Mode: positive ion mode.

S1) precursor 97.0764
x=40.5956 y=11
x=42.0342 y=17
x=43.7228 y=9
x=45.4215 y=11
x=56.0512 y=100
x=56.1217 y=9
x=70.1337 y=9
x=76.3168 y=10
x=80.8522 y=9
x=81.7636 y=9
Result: Ion formula probably C5H9N2+. This scan alone may not settle the call. Some main peaks are unassigned, so the spectrum may be mixed. RT 8.2 min.

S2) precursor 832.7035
x=123.1154 y=4
x=133.0895 y=5
x=135.1157 y=6
x=137.1263 y=4
x=139.1491 y=5 = C10H19+
x=147.1095 y=7
x=149.1303 y=6
x=161.1341 y=18
x=175.1459 y=7
x=177.1152 y=6
x=193.1907 y=4
x=215.1724 y=6
x=231.2114 y=5 = C17H27+
x=239.2363 y=7 = C16H31O+
x=247.2400 y=9
x=300.2865 y=6
x=383.3629 y=8
x=383.4045 y=5
x=397.3823 y=100 = C29H49+
x=398.3891 y=12 = C29H50+•
x=401.2964 y=10
x=779.7131 y=5
Result: Likely Sitoindoside I, CCCCCCCCCCCCCCCC(=O)OCC1OC(OC2CCC3(C)C(=CCC4C3CCC3(C)C(C(C)CCC(CC)C(C)C)CCC43)C2)C(O)C(O)C1O or a close isomer (C51H90O7, [M+NH4]+). RT 8.5 min.
Chance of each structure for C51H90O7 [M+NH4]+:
Sitoindoside I, CCCCCCCCCCCCCCCC(=O)OCC1OC(OC2CCC3(C)C(=CCC4C3CCC3(C)C(C(C)CCC(CC)C(C)C)CCC43)C2)C(O)C(O)C1O, p=45%
CCCCCCCCCCCCCCCC(=O)OCC1OC(O)C(O)C(OC2CCC3(C)C(=CCC4C3CCC3(C)C(C(C)CCC(CC)C(C)C)CCC43)C2)C1O, p=3%
other, p=52%

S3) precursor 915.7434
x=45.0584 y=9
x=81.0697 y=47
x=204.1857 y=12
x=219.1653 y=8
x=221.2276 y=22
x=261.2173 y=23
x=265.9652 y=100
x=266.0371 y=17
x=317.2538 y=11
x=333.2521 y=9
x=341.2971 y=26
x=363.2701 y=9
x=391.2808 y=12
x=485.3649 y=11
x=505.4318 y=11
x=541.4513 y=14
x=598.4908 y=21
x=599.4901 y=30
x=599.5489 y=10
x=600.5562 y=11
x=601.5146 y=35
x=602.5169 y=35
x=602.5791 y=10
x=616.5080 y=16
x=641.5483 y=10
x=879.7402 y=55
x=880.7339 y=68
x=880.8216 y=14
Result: Low-mass fragments fit 81.0697 C6H9+. RT 8.4 min.

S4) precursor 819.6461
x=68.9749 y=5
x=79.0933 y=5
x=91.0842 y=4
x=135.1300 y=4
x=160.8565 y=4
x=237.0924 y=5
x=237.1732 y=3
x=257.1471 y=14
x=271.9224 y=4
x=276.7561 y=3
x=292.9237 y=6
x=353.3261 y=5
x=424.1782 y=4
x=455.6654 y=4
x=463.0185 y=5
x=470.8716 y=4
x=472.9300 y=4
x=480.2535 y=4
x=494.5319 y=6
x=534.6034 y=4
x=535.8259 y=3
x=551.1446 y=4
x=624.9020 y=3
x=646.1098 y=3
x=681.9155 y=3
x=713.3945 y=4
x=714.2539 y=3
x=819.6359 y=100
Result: Ion formula probably C51H88NaO6+. Another ion of the same compound would help confirm this. RT 8.9 min.

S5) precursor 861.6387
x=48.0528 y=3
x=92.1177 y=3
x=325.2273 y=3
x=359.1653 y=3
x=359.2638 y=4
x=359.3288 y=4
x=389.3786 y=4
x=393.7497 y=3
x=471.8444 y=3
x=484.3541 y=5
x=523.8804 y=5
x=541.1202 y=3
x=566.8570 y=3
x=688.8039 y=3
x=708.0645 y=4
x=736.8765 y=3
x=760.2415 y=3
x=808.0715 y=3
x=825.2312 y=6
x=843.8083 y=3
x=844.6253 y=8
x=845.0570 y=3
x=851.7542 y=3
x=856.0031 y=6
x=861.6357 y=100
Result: The ion is C53H90KO6+. Another ion of the same compound would help confirm this. RT 9.0 min.

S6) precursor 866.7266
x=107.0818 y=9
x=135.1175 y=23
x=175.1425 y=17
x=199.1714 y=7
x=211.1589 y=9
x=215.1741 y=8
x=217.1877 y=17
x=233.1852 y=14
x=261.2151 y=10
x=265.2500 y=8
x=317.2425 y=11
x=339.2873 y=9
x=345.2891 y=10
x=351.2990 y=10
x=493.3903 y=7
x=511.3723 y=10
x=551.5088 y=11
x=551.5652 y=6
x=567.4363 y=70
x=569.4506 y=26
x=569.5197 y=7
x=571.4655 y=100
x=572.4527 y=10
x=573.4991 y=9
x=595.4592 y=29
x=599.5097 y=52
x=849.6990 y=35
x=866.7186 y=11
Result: The ion is C55H96NO6+. This scan alone may not settle the call. RT 9.2 min.

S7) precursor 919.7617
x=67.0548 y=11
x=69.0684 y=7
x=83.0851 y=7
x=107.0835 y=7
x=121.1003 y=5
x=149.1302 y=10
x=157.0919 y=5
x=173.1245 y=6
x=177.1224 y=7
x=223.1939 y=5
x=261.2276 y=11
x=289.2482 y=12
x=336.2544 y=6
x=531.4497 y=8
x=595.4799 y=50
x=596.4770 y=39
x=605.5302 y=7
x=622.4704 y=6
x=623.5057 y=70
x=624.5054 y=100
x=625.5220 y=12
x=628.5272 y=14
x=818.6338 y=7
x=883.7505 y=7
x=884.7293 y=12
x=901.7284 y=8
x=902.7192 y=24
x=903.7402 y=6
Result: Low-mass fragments fit 83.0851 C6H11+, 67.0548 C5H7+. RT 9.2 min.

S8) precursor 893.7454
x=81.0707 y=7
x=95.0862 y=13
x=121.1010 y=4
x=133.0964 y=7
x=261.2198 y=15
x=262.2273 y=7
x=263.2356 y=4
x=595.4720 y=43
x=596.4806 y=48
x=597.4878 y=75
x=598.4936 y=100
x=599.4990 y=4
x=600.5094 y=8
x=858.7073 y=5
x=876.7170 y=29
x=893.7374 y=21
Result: Ion formula probably C57H98NO6+. RT 9.1 min.

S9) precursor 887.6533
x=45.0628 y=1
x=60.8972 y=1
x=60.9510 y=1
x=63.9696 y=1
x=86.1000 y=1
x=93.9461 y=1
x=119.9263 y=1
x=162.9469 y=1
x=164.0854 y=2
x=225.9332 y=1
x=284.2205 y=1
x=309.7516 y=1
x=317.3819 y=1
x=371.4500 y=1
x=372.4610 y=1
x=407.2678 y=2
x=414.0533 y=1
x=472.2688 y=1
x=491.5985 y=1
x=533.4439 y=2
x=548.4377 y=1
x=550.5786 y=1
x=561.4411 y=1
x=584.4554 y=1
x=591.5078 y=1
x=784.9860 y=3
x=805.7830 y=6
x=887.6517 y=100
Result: The ion is C55H92KO6+. Another ion of the same compound would help confirm this. RT 9.0 min.

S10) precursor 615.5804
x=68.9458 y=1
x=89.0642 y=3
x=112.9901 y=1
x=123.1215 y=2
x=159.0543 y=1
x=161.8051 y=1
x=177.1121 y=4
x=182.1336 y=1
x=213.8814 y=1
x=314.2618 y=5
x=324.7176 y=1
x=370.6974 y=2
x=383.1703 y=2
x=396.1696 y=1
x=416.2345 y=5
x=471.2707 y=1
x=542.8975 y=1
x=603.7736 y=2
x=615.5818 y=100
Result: Ion formula probably C38H76N2NaO2+. Another ion of the same compound would help confirm this. RT 8.2 min.

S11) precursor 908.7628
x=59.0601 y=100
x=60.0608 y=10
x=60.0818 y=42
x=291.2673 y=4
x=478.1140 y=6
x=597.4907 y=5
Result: Low-mass fragments fit 60.0818 C3H10N+, 59.0601 C2H7N2+. RT 9.1 min.

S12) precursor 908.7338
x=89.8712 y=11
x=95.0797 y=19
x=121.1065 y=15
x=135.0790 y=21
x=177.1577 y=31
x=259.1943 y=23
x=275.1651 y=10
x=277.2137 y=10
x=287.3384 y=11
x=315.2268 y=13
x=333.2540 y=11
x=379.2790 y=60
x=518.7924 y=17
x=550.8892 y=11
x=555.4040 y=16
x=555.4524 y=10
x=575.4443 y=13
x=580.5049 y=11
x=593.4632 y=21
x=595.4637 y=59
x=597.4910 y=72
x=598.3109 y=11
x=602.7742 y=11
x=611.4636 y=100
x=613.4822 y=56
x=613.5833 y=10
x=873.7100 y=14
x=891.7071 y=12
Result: Ion formula probably C57H98NO7+. RT 7.8 min.

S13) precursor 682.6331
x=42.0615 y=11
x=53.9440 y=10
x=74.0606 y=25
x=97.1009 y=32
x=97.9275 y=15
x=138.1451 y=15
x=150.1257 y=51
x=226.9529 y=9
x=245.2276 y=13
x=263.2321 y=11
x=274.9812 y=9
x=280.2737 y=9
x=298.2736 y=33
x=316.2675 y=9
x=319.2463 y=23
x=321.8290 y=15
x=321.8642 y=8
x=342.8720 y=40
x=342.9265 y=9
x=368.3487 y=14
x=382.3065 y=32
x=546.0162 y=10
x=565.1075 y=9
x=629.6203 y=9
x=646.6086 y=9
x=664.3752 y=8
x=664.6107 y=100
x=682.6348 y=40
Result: Low-mass fragments fit 97.1009 C7H13+, 74.0606 C3H8NO+. RT 7.6 min.

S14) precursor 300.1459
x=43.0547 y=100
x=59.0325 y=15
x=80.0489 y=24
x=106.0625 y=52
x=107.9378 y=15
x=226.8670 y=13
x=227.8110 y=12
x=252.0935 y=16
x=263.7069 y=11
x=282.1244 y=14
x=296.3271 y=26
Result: Low-mass fragments fit 80.0489 C5H6N+, 43.0547 C3H7+. Ranked ion formulas (unconfirmed): C14H22NO6+, score 0.14. RT 7.8 min.

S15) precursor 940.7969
x=241.1947 y=6 = C18H25+
x=245.2265 y=7 = C18H29+
x=337.2769 y=4
x=517.3751 y=4
x=541.4594 y=4 = C36H61O3+
x=595.4715 y=7 = C39H63O4+
x=595.5215 y=4
x=597.4916 y=27 = C39H65O4+
x=623.5063 y=5 = C41H67O4+
x=625.5229 y=32 = C41H69O4+
x=627.5330 y=25 = C41H71O4+
x=628.5368 y=7
x=629.5569 y=6
x=643.5264 y=5 = C41H71O5+
x=904.7056 y=5
x=905.7596 y=100 = C59H101O6+
x=906.7423 y=6
Result: Ion formula probably C59H106NO7+. RT 8.2 min.
Chance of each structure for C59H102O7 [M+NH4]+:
CCCCCC=CCC=CCCCCCCCC(=O)OCC(CO)(COC(=O)CCCCCCCC=CCC=CCCCCC)COC(=O)CCCCCCCC=CCC=CCCCCC, p=15%
other, p=85%

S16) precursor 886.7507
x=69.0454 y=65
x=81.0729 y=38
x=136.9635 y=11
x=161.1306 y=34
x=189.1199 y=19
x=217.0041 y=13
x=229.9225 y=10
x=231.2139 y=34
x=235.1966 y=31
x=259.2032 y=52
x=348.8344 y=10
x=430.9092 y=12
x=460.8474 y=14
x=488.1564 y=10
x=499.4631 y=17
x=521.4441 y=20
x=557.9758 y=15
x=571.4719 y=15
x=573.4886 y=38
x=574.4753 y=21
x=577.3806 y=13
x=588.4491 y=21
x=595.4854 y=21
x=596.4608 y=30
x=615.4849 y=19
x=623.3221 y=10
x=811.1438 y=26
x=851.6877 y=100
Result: Ion formula probably C55H100NO7+. Some main peaks are unassigned, so the spectrum may be mixed. RT 8.2 min.

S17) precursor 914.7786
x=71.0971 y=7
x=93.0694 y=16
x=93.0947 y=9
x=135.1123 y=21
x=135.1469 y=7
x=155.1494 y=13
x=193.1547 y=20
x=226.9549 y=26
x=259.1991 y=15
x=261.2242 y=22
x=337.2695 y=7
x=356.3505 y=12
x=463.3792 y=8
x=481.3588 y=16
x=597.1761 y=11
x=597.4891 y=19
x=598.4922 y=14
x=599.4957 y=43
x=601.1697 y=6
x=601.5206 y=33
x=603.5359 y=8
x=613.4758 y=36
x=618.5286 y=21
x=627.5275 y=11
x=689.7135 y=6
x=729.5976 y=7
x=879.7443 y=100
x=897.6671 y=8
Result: Neutral losses: H2O + NH3 to 879.7443. Low-mass fragments fit 135.1123 C5H15N2O2+, 93.0694 C7H9+. RT 8.5 min.

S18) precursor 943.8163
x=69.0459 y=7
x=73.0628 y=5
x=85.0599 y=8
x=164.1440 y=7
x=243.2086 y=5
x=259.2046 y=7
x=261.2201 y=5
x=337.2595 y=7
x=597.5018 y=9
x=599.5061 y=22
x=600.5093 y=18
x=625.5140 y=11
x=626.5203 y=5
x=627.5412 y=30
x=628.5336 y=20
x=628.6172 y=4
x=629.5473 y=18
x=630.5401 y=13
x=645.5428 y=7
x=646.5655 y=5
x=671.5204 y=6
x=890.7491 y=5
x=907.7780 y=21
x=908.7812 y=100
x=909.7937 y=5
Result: Neutral losses: H2O + NH3 to 908.7812. Low-mass fragments fit 164.1440 C11H18N+, 69.0459 C3H5N2+. RT 8.7 min.

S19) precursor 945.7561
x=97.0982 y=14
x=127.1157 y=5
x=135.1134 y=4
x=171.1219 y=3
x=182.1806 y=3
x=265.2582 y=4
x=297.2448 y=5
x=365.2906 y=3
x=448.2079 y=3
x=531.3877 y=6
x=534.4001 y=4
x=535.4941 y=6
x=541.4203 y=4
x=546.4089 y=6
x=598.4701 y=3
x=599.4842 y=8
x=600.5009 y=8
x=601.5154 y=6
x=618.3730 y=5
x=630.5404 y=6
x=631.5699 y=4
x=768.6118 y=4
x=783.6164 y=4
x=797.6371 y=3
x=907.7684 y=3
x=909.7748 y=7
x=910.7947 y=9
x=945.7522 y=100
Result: Ion formula probably C59H102NaO7+. Another ion of the same compound would help confirm this. RT 8.9 min.

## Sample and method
Source: Arabidopsis thaliana
Genotype: transgenic line 111 (introduced gene)
Method: Q-TOF positive MS/MS
Title: Metabolomics Workbench ST000320 - GNPS - Single treatment gene impact on Arabidopsis metabolites
Accession: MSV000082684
